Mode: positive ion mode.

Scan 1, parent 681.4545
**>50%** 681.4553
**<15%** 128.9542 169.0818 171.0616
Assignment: Best ion formula, uncertain: C36H66NaO10+. Another ion of the same compound would help confirm this. Retention time: 455 s.

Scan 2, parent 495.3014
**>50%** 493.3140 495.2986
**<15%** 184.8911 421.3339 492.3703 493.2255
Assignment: Best ion formula, uncertain: C33H39N2O2+. This scan alone may not settle the call. Retention time: 542 s.

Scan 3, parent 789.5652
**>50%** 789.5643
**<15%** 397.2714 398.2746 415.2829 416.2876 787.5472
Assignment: Likely CC(CCC(=O)O)C1CCC2C3C(O)CC4CC(OC(=O)CCC(C)C5CCC6C7CCC8CC(O)CCC8(C)C7CC(O)C56C)CCC4(C)C3CCC12C or a close isomer (C48H78O7, [M+Na]+). Confidence 0.84. Retention time: 529 s.
Possible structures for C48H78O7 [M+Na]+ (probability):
- CC(CCC(=O)O)C1CCC2C3C(O)CC4CC(OC(=O)CCC(C)C5CCC6C7CCC8CC(O)CCC8(C)C7CC(O)C56C)CCC4(C)C3CCC12C (0.18)
- CC(CCC(=O)OC1CCC2(C)C(CCC3C2CC(O)C2(C)C(C(C)CCC(=O)O)CCC32)C1)C1CCC2C3CCC4CC(O)CCC4(C)C3CC(O)C12C (0.10)
- CC(CCC(=O)OC1CCC2(C)C(C1)CC(O)C1C2CCC2(C)C(C(C)CCC(=O)O)CCC12)C1CCC2C3C(O)CC4CC(O)CCC4(C)C3CCC12C (0.07)
- CC(CCC(=O)OC1CC2CC(O)CCC2(C)C2CCC3(C)C(C(C)CCC(=O)O)CCC3C12)C1CCC2C3C(O)CC4CC(O)CCC4(C)C3CCC12C (0.04)
- CC(CCC(=O)OC1CCC2(C)C(CCC3C2CC(O)C2(C)C(C(C)CCC(=O)O)CCC32)C1)C1CCC2C3C(O)CC4CC(O)CCC4(C)C3CCC12C (0.03)
- other (0.58)
Peaks:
- 789.5643 = precursor
- 415.2829 = C26H39O4+

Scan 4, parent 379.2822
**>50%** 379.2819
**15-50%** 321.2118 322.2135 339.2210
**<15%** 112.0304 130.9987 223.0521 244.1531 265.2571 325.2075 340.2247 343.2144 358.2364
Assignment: Ion formula C21H40NaO4+; adduct and structure open. Another ion of the same compound would help confirm this. Retention time: 476 s.

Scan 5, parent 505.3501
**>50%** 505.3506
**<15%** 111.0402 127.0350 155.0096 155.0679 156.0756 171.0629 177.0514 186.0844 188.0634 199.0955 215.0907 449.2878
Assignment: C28H50NaO6+; most likely C28H50O6 as [M+Na]+. No structure assigned. Confidence 0.72. Retention time: 457 s.
Peaks:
- 505.3506 = precursor
- 215.0907 = C10H15O5+
- 199.0955 = C10H15O4+
- 177.0514 = C8H10NaO3+
- 171.0629 = C6H12NaO4+
- 155.0679 = C6H12NaO3+

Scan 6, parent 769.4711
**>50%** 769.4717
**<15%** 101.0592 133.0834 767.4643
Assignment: Ion formula C39H70NaO13+; adduct and structure open. Another ion of the same compound would help confirm this. Retention time: 441 s.

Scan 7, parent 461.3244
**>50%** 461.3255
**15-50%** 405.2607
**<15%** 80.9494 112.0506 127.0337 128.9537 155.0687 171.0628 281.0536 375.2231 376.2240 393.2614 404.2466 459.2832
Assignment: Mass differences fit C4H8 to 405.2607, C5H8 to 393.2614. Retention time: 458 s.

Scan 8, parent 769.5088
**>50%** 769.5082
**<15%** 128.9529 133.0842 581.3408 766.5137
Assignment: Best ion formula, uncertain: C40H74NaO12+. Another ion of the same compound would help confirm this. Retention time: 460 s.

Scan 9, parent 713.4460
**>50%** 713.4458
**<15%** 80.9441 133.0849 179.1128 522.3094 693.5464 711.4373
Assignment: Best ion formula, uncertain: C36H66NaO12+. Another ion of the same compound would help confirm this. Retention time: 533 s.

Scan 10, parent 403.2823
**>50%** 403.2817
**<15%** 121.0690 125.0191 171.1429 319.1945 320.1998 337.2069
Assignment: Best ion formula, uncertain: C23H40NaO4+. This scan alone may not settle the call. Retention time: 477 s.

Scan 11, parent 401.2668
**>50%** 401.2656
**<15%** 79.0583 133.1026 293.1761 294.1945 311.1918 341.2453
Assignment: Best ion formula, uncertain: C23H38NaO4+. This scan alone may not settle the call. Retention time: 463 s.

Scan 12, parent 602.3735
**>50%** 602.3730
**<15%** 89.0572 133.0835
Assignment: Best ion formula, uncertain: C27H56NO13+. This scan alone may not settle the call. Retention time: 485 s.

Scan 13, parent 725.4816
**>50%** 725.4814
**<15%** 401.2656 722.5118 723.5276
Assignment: C38H70NaO11+; most likely C38H70O11 as [M+Na]+. No structure assigned. Another ion of the same compound would help confirm this. Confidence 0.86. Retention time: 463 s.
Peaks:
- 725.4814 = precursor
- 401.2656 = C23H38NaO4+

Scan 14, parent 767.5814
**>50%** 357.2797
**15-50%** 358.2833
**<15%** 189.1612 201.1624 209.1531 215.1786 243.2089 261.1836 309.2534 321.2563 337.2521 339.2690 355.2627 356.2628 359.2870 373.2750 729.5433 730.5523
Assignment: Best ion formula, uncertain: C48H79O7+. This scan alone may not settle the call. Retention time: 508 s.

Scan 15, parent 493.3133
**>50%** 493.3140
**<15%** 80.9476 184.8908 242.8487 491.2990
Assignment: Best ion formula, uncertain: C26H46NaO7+. Another ion of the same compound would help confirm this. Retention time: 544 s.

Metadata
Source: Homo sapiens
Mass spectrometer: maXis
Preparation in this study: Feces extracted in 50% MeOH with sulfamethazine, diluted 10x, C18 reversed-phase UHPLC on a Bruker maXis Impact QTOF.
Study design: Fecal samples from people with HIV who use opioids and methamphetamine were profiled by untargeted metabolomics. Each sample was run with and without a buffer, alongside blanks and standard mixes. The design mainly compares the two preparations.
Method: C18 RP-UHPLC, Bruker maXis Impact
Treatment: with buffer
Clinical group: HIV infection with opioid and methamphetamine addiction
Material: feces
Extract: 50% methanol
Data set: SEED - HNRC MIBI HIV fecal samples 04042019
Keywords: CMI, SEED, HIV, fecal, Human
